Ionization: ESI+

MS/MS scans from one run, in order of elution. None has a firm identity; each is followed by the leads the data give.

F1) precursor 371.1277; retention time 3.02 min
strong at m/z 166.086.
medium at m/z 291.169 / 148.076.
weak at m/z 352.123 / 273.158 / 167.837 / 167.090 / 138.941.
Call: Formula candidates: C16H23N2O6S+, score 0.11.

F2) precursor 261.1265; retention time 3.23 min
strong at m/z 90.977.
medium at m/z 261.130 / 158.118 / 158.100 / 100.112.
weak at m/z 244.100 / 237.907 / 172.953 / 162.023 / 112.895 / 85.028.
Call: Fragments with one fitting formula: 158.118 C8H16NO2+, 100.112 C6H14N+.

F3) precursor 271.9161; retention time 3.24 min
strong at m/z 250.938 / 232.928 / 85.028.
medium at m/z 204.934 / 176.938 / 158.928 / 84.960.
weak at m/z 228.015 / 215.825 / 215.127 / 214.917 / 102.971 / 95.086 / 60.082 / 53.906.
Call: Likely inorganic or metal-containing ion.

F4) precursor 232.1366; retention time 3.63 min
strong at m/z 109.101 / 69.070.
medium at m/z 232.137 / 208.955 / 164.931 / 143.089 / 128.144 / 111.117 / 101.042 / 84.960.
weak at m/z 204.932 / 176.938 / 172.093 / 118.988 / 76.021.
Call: Ion C11H22NO2S+, likely [M+H]+ of C11H21NO2S; structure open. Likely class: Carboxylic acids and derivatives.
Ranked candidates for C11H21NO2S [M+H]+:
- 2-heptan-3-yl-1,3-thiazolidine-4-carboxylic acid, CCCCC(CC)C1NC(C(=O)O)CS1 (0.27)
- 2-heptyl-1,3-thiazolidine-4-carboxylic acid, CCCCCCCC1NC(C(=O)O)CS1 (0.18)
- CCCCCC(C)C1NC(C(=O)O)CS1 (in silico) (0.03)
- not listed (0.52)
Peak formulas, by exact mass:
- 69.070 C5H9+ (loss of C6H13NO2S)
- 76.021 C2H6NS+ (loss of C9H16O2)
- 101.042 C5H9S+ (loss of C6H13NO2)
- 109.101 C8H13+ (loss of C3H9NO2S)
- 111.117 C8H15+ (loss of C3H7NO2S)
- 128.144 C8H18N+ (loss of C3H4O2S)
- 143.089 C8H15S+ (loss of C3H7NO2)
- 232.137 precursor

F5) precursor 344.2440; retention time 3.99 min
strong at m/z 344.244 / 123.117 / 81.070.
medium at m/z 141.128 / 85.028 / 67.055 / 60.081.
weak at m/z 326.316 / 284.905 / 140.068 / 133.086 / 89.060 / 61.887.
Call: Ion C18H34NO5+, likely [M+H]+ of C18H33NO5; structure open.
Peak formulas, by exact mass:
- 60.081 C3H10N+
- 67.055 C5H7+
- 81.070 C6H9+
- 85.028 C4H5O2+
- 123.117 C9H15+
- 141.128 C9H17O+
- 344.244 precursor

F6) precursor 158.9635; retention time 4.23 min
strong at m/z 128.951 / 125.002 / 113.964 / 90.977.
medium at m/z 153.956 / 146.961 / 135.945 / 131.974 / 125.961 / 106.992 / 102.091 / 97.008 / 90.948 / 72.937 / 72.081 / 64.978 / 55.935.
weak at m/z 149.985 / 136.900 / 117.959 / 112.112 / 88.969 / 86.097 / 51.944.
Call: Likely inorganic or metal-containing ion.

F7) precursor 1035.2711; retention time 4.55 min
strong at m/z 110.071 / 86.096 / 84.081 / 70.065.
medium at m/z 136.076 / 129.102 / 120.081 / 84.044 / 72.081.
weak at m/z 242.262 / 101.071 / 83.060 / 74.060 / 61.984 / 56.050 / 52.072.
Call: Fragments with one fitting formula: 136.076 C8H10NO+, 129.102 C6H13N2O+, 120.081 C8H10N+, 110.071 C5H8N3+, 101.071 C4H9N2O+, 86.096 C5H12N+, 84.081 C5H10N+, 84.044 C4H6NO+, 83.060 C4H7N2+, 74.060 C3H8NO+, 72.081 C4H10N+, 70.065 C4H8N+, 56.050 C3H6N+.

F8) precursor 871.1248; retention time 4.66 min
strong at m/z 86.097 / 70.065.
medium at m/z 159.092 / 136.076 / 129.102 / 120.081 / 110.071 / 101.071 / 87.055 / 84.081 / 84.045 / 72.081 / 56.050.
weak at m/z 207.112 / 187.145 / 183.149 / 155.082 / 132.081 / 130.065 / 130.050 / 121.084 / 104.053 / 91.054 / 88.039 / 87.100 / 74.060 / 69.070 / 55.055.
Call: Fragments with one fitting formula: 159.092 C10H11N2+, 136.076 C8H10NO+, 129.102 C6H13N2O+, 120.081 C8H10N+, 110.071 C5H8N3+, 101.071 C4H9N2O+, 87.055 C3H7N2O+, 86.097 C5H12N+, 84.081 C5H10N+, 84.045 C4H6NO+, 74.060 C3H8NO+, 72.081 C4H10N+, 70.065 C4H8N+, 69.070 C5H9+, 56.050 C3H6N+, 55.055 C4H7+.

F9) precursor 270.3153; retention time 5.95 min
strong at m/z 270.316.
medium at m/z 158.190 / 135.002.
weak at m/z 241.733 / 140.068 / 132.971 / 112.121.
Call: Ion formula probably C18H40N+.

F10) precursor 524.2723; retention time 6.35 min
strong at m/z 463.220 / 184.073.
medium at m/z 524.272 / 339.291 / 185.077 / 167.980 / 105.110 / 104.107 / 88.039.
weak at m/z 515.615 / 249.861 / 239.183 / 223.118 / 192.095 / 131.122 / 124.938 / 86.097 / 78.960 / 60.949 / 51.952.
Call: Fragments with one fitting formula: 104.107 C5H14NO+, 88.039 C3H6NO2+, 86.097 C5H12N+.

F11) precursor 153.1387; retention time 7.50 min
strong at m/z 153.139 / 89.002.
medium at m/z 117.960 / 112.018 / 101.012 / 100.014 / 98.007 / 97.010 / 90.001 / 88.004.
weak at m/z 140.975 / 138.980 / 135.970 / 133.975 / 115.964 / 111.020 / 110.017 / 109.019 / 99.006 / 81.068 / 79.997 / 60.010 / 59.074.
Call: Ion formula probably C9H17N2+. This ion alone may not settle the call. Much of the strong signal is not assigned to this ion.
